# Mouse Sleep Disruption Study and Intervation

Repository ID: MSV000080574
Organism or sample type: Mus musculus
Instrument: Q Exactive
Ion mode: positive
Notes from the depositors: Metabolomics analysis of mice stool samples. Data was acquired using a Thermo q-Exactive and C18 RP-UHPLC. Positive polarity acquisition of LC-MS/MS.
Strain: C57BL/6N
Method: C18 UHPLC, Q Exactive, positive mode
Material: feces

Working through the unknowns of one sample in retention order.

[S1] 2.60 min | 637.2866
70.065:12[C4H8N+] 86.096:15[C5H12N+] 140.070:34[C7H10NO2+] 148.076:22[C9H10NO+] 164.071:60[C9H10NO2+] 166.086:84[C9H12NO2+] 174.055:13[C10H8NO2+] 287.138:19[C16H19N2O3+] 297.124:10[C17H17N2O3+] 307.165:18[C16H23N2O4+] 311.138:95[C18H19N2O3+] 312.144:37 313.117:11[C17H17N2O4+] 313.153:33[C18H21N2O3+] 337.117:31[C19H17N2O4+] 338.125:17[C16H20NO7+] 339.133:28[C19H19N2O4+] 385.139:18[C20H21N2O6+] 452.218:100[C25H30N3O5+] 453.220:28 478.196:21[C26H28N3O6+] 619.277:12[C33H39N4O8+ (H2O lost)]
Assignment: Best ion formula, uncertain: C33H41N4O9+. Estimated probability 0.74.

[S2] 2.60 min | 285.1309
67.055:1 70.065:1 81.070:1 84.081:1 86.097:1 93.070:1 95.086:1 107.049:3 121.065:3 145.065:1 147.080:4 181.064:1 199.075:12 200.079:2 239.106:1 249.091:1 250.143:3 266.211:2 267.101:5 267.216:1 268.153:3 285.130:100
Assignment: The ion is C12H22NaO6+. This ion alone may not settle the call.

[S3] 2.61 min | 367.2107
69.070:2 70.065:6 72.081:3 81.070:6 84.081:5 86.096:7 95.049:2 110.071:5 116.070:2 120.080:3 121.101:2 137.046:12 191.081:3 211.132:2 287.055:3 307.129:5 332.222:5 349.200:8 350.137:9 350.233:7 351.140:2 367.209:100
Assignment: Precursor loses H2O to 349.200. Low-mass fragments fit 120.080 C8H10N+, 116.070 C5H10NO2+, 86.096 C5H12N+, 84.081 C5H10N+, 81.070 C6H9+, 72.081 C4H10N+, 70.065 C4H8N+, 69.070 C5H9+. Often a marker: 120.080 (phenylalanine immonium), 86.096 (leucine or isoleucine immonium), 84.081 (lysine or pipecolate immonium); isomers are possible.

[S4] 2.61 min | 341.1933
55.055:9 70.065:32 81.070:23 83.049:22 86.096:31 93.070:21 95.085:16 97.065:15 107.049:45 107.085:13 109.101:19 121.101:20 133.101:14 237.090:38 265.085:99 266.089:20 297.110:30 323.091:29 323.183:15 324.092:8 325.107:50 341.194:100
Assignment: Precursor loses H2O to 323.183. Low-mass fragments fit 133.101 C10H13+, 109.101 C8H13+, 107.085 C8H11+, 95.085 C7H11+, 93.070 C7H9+, 86.096 C5H12N+, 81.070 C6H9+, 70.065 C4H8N+, 55.055 C4H7+. Often a marker: 86.096 (leucine or isoleucine immonium), 70.065 (proline immonium); isomers are possible.

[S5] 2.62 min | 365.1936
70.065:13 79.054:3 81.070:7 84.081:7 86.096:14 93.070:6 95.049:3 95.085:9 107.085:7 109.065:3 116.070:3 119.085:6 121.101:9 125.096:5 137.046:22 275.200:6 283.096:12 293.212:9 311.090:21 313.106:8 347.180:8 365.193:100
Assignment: Low-mass fragments fit 119.085 C9H11+, 116.070 C5H10NO2+, 107.085 C8H11+, 95.085 C7H11+, 93.070 C7H9+, 86.096 C5H12N+, 84.081 C5H10N+, 81.070 C6H9+, 79.054 C6H7+, 70.065 C4H8N+. Often a marker: 86.096 (leucine or isoleucine immonium), 84.081 (lysine or pipecolate immonium), 70.065 (proline immonium); isomers are possible.

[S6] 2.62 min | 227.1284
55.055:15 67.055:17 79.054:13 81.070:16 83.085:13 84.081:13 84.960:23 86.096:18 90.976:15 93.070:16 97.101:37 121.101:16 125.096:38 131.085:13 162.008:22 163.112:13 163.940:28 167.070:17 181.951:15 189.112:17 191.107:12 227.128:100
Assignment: Precursor loses 2 H2O to 191.107, CH2O2 + H2O to 163.112, C6H10O4 to 81.070. Low-mass fragments fit 97.101 C7H13+, 93.070 C7H9+, 86.096 C5H12N+, 84.081 C5H10N+, 83.085 C6H11+, 81.070 C6H9+, 79.054 C6H7+, 67.055 C5H7+, 55.055 C4H7+. Often a marker: 86.096 (leucine or isoleucine immonium), 84.081 (lysine or pipecolate immonium); isomers are possible.

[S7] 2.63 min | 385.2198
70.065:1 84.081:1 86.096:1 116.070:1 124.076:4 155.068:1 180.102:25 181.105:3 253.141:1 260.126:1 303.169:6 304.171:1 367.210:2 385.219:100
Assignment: Best ion formula, uncertain: C18H34NaO7+. This ion alone may not settle the call.

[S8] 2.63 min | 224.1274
58.066:13[C3H8N+] 69.070:15[C5H9+] 79.054:12[C6H7+] 81.070:10[C6H9+] 93.070:37[C7H9+] 95.086:23[C7H11+] 107.086:10[C8H11+] 113.964:15 121.065:24[C8H9O+] 123.080:19[C8H11O+] 141.959:15 147.117:13[C11H15+ (CH3NO3 lost)] 155.975:16 159.969:15 161.096:9[C11H13O+ (CH5NO2 lost)] 161.132:14 165.055:48[C9H9O3+ (C3H9N lost)] 179.142:13 189.127:10 200.972:14 207.138:26 224.128:100[C12H18NO3+ precursor]
Assignment: Best ion formula, uncertain: C12H18NO3+. Estimated probability 0.72.

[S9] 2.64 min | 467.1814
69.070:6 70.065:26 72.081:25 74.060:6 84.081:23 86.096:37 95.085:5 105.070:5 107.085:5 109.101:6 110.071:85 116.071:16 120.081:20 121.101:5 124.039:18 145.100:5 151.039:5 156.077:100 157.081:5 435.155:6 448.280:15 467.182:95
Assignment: Low-mass fragments fit 120.081 C8H10N+, 116.071 C5H10NO2+, 109.101 C8H13+, 105.070 C8H9+, 95.085 C7H11+, 86.096 C5H12N+, 84.081 C5H10N+, 74.060 C3H8NO+, 72.081 C4H10N+, 70.065 C4H8N+, 69.070 C5H9+. Often a marker: 120.081 (phenylalanine immonium), 86.096 (leucine or isoleucine immonium), 84.081 (lysine or pipecolate immonium); isomers are possible.

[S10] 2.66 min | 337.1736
70.065:6[C4H8N+] 81.070:5[C6H9+] 84.081:5[C5H10N+] 86.096:5[C5H12N+] 93.070:2 95.049:4 107.085:2 109.065:5[C7H9O+] 121.101:2 123.116:4[C9H15+] 124.075:9[C7H10NO+] 133.101:2 136.076:10[C8H10NO+] 148.076:4 164.071:100[C9H10NO2+] 165.074:11 166.086:6[C9H12NO2+] 182.081:93[C9H12NO3+] 183.084:10 296.149:4 301.162:2 320.185:2
Assignment: Likely formula C17H24N2O5 ([M+H]+, ion C17H25N2O5+). A better scan would help confirm this. Estimated probability 0.74.

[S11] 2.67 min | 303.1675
81.070:5[C6H9+] 84.081:7[C5H10N+] 85.040:6[C3H5N2O+] 93.070:3 95.085:4 107.049:6[C7H7O+] 121.065:4 121.101:5 124.076:26[C7H10NO+] 133.065:38[C9H9O+] 134.068:4 147.080:9[C10H11O+] 158.060:5[C10H8NO+] 173.096:9[C12H13O+] 180.102:100[C10H14NO2+] 181.106:11 191.106:5[C12H15O2+] 239.107:5[C16H15O2+ (CH8N2O lost)] 257.165:5[C16H21N2O+ (CH2O2 lost)] 258.112:4 285.123:8 303.168:12[C17H23N2O3+ precursor]
Assignment: Best ion formula, uncertain: C17H23N2O3+. A better scan would help confirm this. Estimated probability 0.73.

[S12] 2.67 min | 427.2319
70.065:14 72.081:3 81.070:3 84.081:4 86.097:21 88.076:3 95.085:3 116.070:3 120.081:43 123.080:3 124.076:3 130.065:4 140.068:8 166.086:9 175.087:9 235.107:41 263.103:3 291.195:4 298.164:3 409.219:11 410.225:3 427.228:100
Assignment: Low-mass fragments fit 120.081 C8H10N+, 116.070 C5H10NO2+, 95.085 C7H11+, 88.076 C4H10NO+, 86.097 C5H12N+, 84.081 C5H10N+, 81.070 C6H9+, 72.081 C4H10N+, 70.065 C4H8N+. Often a marker: 120.081 (phenylalanine immonium), 86.097 (leucine or isoleucine immonium), 70.065 (proline immonium); isomers are possible. Candidate ion formulas, none certain: C23H31N4O4+ (score 0.13, explains 91%).

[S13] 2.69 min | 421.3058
55.055:3 67.055:4 70.065:11[C4H8N+] 72.081:9[C4H10N+] 84.081:98[C5H10N+] 85.084:3 86.096:14[C5H12N+] 93.070:6[C7H9+] 95.085:4[C7H11+] 120.081:8[C8H10N+] 121.102:7 123.116:8[C9H15+] 125.059:3 130.086:32[C6H12NO2+] 167.070:9[C9H11O3+] 233.078:4 274.216:10[C18H28NO+] 292.226:100[C18H30NO2+] 293.229:25 376.283:7[C23H38NO3+ (CH3NO lost)] 390.250:3 421.306:92[C24H41N2O4+ precursor]
Assignment: Best ion formula, uncertain: C24H41N2O4+. A better scan would help confirm this. Estimated probability 0.71.

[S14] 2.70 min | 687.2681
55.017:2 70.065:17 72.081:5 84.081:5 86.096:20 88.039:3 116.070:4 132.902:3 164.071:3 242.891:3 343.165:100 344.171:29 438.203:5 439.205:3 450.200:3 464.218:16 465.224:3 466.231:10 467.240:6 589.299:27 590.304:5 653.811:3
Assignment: Low-mass fragments fit 86.096 C5H12N+, 70.065 C4H8N+. Often a marker: 86.096 (leucine or isoleucine immonium), 70.065 (proline immonium); isomers are possible.

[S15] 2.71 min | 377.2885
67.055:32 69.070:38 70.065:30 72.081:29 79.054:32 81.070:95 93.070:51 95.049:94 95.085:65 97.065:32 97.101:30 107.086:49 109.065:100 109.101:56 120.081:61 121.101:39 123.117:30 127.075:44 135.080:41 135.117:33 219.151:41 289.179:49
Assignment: Low-mass fragments fit 135.117 C10H15+, 123.117 C9H15+, 120.081 C8H10N+, 109.101 C8H13+, 107.086 C8H11+, 97.101 C7H13+, 95.085 C7H11+, 93.070 C7H9+, 81.070 C6H9+, 79.054 C6H7+, 72.081 C4H10N+, 70.065 C4H8N+, 69.070 C5H9+, 67.055 C5H7+. Often a marker: 120.081 (phenylalanine immonium), 70.065 (proline immonium); isomers are possible.

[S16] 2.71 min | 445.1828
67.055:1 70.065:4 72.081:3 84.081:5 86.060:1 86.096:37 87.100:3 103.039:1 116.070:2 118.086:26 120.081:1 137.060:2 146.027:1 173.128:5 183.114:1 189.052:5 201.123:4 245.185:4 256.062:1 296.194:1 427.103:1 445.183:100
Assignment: Low-mass fragments fit 118.086 C5H12NO2+, 86.096 C5H12N+, 84.081 C5H10N+, 72.081 C4H10N+, 70.065 C4H8N+. Often a marker: 86.096 (leucine or isoleucine immonium); isomers are possible.

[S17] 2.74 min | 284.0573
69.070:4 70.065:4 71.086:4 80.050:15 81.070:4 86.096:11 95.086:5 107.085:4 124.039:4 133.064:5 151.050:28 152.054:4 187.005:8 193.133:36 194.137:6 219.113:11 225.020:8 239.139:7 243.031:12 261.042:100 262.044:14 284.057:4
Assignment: Low-mass fragments fit 80.050 C5H6N+.

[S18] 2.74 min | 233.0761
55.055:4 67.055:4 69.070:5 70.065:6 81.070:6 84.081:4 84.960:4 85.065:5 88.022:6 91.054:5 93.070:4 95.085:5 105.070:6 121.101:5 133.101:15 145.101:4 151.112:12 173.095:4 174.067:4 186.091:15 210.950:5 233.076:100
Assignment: Low-mass fragments fit 133.101 C10H13+, 105.070 C8H9+, 93.070 C7H9+, 91.054 C7H7+, 81.070 C6H9+, 70.065 C4H8N+, 67.055 C5H7+, 55.055 C4H7+. Often a marker: 91.054 (benzyl or tropylium), 70.065 (proline immonium); isomers are possible.

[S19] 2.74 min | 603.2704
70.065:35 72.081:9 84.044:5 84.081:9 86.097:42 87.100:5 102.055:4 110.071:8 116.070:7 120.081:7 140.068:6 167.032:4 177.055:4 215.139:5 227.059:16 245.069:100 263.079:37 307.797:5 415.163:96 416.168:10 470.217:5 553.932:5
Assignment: Low-mass fragments fit 120.081 C8H10N+, 116.070 C5H10NO2+, 86.097 C5H12N+, 84.081 C5H10N+, 84.044 C4H6NO+, 72.081 C4H10N+, 70.065 C4H8N+. Often a marker: 86.097 (leucine or isoleucine immonium), 70.065 (proline immonium); isomers are possible.

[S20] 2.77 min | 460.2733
56.050:10[C3H6N+] 69.070:5[C5H9+] 72.081:4 81.070:3 84.081:3 86.096:7[C5H12N+] 95.086:3 97.101:5[C7H13+] 102.055:5[C4H8NO2+] 104.053:42[C4H10NS+] 107.085:4[C8H11+] 118.086:5[C5H12NO2+] 125.096:5[C8H13O+] 133.032:43[C5H9O2S+] 133.101:2 150.058:100[C5H12NO2S+] 151.063:5 189.113:5[C9H17O4+] 248.066:3
Assignment: Best ion formula, uncertain: C23H42NO6S+. Class: Carboxylic acids and derivatives. Estimated probability 0.76.

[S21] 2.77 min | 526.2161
70.065:24[C4H8N+] 72.081:5[C4H10N+] 86.096:26[C5H12N+] 110.071:11[C5H8N3+] 116.070:4[C5H10NO2+] 120.081:10[C8H10N+] 140.070:17[C7H10NO2+] 166.086:5[C9H12NO2+] 204.065:8[C11H10NO3+] 251.117:7[C16H15N2O+] 279.112:10[C17H15N2O2+] 293.092:12[C17H13N2O3+] 295.106:12[C17H15N2O3+] 313.119:18[C17H17N2O4+] 325.118:29[C18H17N2O4+] 326.123:5 335.101:19[C19H15N2O4+] 353.113:100[C19H17N2O5+] 354.117:31 385.140:10[C20H21N2O6+] 494.193:27[C26H28N3O7+ (CH4O lost)] 495.195:11
Assignment: Best ion formula, uncertain: C27H32N3O8+. Estimated probability 0.53.

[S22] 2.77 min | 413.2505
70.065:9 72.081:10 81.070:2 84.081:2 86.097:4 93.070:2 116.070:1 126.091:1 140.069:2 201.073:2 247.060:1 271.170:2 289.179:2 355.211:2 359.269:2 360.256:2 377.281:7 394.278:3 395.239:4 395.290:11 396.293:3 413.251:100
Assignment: Precursor loses H2O to 395.239. Low-mass fragments fit 116.070 C5H10NO2+, 93.070 C7H9+, 86.097 C5H12N+, 84.081 C5H10N+, 81.070 C6H9+, 72.081 C4H10N+, 70.065 C4H8N+. Often a marker: 86.097 (leucine or isoleucine immonium), 84.081 (lysine or pipecolate immonium), 70.065 (proline immonium); isomers are possible.
